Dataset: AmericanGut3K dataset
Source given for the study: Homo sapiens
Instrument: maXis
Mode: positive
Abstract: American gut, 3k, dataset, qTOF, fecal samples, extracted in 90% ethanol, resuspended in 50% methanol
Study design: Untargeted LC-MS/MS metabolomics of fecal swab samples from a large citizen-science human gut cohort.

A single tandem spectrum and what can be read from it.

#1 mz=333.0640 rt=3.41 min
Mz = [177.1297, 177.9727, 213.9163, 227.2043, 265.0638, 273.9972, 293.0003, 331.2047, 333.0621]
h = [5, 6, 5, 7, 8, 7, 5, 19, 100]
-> Composition C12H14N4NaO4S+; not identified further. This ion alone may not settle the call.
